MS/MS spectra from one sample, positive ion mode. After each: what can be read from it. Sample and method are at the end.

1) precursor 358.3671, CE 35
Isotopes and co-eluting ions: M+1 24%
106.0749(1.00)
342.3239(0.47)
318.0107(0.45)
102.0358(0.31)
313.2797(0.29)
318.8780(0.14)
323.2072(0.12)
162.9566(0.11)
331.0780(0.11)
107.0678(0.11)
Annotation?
Ion formula probably C22H48NO2+. This scan alone may not settle the call. Much of the strong signal is not assigned to this ion. tR 8.6 min.

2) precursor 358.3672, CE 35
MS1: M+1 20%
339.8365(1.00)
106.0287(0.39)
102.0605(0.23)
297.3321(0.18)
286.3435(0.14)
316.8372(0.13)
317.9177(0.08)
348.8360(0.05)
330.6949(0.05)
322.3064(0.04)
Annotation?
Ion formula probably C22H48NO2+. This scan alone may not settle the call. Much of the strong signal is not assigned to this ion. tR 8.5 min.

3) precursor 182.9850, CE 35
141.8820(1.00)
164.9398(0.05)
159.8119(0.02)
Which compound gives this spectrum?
Likely inorganic or metal-containing ion. This scan alone may not settle the call. (p = 0.78). tR 8.3 min.

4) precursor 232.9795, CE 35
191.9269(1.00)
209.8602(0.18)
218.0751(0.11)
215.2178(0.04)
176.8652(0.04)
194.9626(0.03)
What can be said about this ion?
Likely inorganic or metal-containing ion. (p = 0.65). tR 8.0 min.

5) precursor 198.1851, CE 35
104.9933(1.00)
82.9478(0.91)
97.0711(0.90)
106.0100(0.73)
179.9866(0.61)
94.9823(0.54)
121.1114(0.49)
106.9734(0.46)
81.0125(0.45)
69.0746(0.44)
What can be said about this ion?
Ion formula probably C12H24NO+. Much of the strong signal is not assigned to this ion. tR 8.7 min.

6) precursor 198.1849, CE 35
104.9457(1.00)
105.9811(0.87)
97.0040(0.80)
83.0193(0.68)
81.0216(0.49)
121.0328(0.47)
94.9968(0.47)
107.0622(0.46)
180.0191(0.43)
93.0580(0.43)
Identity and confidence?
Ion formula probably C12H24NO+. Much of the strong signal is not assigned to this ion. tR 9.1 min.

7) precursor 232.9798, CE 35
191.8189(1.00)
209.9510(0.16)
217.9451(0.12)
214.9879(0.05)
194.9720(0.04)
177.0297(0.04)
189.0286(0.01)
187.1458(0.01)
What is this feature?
Likely inorganic or metal-containing ion. This scan alone may not settle the call. (p = 0.78). tR 8.0 min.

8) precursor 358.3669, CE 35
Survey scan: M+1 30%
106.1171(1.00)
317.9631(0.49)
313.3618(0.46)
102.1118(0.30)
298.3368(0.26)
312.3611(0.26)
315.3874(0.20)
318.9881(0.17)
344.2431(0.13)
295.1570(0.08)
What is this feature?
Ion formula probably C22H48NO2+. This scan alone may not settle the call. Much of the strong signal is not assigned to this ion. tR 8.3 min.

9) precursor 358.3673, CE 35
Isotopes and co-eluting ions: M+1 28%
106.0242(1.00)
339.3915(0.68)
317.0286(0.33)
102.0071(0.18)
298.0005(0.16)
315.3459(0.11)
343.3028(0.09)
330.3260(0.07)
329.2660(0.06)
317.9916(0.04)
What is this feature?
Ion formula probably C22H48NO2+. Much of the strong signal is not assigned to this ion. tR 8.1 min.

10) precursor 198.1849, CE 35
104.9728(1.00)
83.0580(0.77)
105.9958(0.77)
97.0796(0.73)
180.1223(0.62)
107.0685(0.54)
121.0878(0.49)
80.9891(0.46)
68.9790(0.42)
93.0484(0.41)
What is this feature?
Ion formula probably C12H24NO+. Much of the strong signal is not assigned to this ion. The spectrum may be mixed. tR 7.8 min.

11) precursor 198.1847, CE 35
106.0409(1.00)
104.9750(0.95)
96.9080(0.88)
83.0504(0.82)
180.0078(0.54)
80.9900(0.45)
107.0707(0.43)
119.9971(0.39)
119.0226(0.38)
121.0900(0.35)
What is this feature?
Ion formula probably C12H24NO+. Much of the strong signal is not assigned to this ion. tR 8.8 min.

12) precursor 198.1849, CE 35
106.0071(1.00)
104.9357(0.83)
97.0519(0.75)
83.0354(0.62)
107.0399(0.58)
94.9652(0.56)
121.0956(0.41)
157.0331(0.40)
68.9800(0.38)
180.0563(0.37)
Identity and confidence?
Ion formula probably C12H24NO+. This scan alone may not settle the call. Much of the strong signal is not assigned to this ion. tR 7.8 min.

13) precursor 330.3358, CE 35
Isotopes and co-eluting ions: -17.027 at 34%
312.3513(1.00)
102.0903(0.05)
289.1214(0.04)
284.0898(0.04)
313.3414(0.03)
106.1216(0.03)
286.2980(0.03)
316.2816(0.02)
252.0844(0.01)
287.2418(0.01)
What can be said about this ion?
Ion formula probably C20H44NO2+. Much of the strong signal is not assigned to this ion. tR 8.7 min.

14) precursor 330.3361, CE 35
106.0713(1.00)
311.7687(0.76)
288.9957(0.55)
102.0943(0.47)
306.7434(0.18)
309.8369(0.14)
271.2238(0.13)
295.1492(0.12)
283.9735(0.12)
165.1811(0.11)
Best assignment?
Ion formula probably C20H44NO2+. Much of the strong signal is not assigned to this ion. tR 7.8 min.

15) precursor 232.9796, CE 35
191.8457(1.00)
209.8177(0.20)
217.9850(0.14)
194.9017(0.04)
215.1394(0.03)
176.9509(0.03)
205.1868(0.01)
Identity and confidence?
Likely inorganic or metal-containing ion. (p = 0.80) The spectrum may be mixed. tR 8.4 min.

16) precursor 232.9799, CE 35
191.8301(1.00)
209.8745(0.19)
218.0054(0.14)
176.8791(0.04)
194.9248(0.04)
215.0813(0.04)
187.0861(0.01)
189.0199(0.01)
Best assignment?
Likely inorganic or metal-containing ion. This scan alone may not settle the call. (p = 0.78). tR 8.5 min.

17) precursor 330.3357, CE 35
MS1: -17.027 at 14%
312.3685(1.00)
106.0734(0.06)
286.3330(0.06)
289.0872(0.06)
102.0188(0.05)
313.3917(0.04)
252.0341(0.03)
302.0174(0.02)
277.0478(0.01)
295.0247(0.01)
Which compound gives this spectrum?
Ion formula probably C20H44NO2+. This scan alone may not settle the call. Much of the strong signal is not assigned to this ion. tR 9.1 min.

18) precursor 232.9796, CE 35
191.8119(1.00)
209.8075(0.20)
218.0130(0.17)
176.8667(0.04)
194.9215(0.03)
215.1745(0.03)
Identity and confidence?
Likely inorganic or metal-containing ion. (p = 0.65). tR 8.9 min.

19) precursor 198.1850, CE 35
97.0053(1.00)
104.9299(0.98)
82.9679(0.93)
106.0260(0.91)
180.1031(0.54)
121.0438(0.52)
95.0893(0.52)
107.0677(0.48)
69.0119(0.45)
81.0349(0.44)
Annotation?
Ion formula probably C12H24NO+. Much of the strong signal is not assigned to this ion. tR 8.3 min.

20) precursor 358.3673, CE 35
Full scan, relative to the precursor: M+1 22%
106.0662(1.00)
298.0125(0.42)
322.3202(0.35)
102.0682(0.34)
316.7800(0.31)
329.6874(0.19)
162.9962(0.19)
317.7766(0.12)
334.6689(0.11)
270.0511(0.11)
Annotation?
Ion formula probably C22H48NO2+. tR 8.4 min.

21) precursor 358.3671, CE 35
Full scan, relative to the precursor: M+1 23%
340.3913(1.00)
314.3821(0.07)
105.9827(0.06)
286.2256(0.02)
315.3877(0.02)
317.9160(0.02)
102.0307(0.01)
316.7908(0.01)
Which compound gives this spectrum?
Ion formula probably C22H48NO2+. Much of the strong signal is not assigned to this ion. tR 8.0 min.

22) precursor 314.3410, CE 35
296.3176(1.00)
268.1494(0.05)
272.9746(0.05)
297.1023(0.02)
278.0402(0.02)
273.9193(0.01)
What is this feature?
Ion formula probably C20H44NO+. This scan alone may not settle the call. Much of the strong signal is not assigned to this ion. tR 8.3 min.

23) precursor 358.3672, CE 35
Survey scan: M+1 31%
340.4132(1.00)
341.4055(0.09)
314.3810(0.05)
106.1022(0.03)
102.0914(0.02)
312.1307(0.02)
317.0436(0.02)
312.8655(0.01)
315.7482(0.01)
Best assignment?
Ion formula probably C22H48NO2+. Much of the strong signal is not assigned to this ion. tR 8.1 min.

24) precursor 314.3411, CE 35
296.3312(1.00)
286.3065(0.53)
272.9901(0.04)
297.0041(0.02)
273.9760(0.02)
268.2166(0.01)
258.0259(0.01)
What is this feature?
Ion formula probably C20H44NO+. (p = 0.81). tR 8.2 min.
Candidates for C20H43NO [M+H]+, with the chance of each: Paecilaminol, CCC(C)CC(C)CCCCCCCCCCC(O)C(C)N, p=10%; not listed, p=90%
Assigned peaks: m/z 296.3312 C20H42N+

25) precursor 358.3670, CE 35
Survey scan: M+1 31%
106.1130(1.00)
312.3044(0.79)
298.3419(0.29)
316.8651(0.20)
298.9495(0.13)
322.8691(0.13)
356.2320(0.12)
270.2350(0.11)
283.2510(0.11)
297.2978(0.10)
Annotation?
Ion formula probably C22H48NO2+. This scan alone may not settle the call. Much of the strong signal is not assigned to this ion. tR 8.5 min.

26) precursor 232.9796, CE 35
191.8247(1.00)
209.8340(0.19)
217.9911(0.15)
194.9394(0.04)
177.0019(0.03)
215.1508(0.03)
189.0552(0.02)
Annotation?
Likely inorganic or metal-containing ion. This scan alone may not settle the call. (p = 0.78). tR 8.8 min.

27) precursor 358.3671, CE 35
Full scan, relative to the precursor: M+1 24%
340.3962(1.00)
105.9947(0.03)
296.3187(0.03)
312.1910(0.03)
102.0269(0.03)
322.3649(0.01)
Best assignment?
Ion formula probably C22H48NO2+. Much of the strong signal is not assigned to this ion. tR 8.9 min.

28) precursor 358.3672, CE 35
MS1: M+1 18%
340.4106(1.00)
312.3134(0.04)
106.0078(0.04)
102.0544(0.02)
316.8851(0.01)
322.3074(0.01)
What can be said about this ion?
Ion formula probably C22H48NO2+. Much of the strong signal is not assigned to this ion. tR 7.7 min.

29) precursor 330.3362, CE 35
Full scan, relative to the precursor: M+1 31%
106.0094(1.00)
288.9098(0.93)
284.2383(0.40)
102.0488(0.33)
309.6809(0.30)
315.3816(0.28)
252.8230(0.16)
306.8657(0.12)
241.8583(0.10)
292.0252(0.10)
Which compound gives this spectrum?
Ion formula probably C20H44NO2+. Much of the strong signal is not assigned to this ion. tR 8.7 min.

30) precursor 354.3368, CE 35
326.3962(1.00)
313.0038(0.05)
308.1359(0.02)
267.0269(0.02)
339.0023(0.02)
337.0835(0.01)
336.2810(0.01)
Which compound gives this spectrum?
Ion formula probably C22H44NO2+. Much of the strong signal is not assigned to this ion. The spectrum may be mixed. tR 7.9 min.

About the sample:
MS platform: LTQ-FT (Thermo Fisher Scientific)
This injection: blank injection
Project: LC-MS analysis of parsley
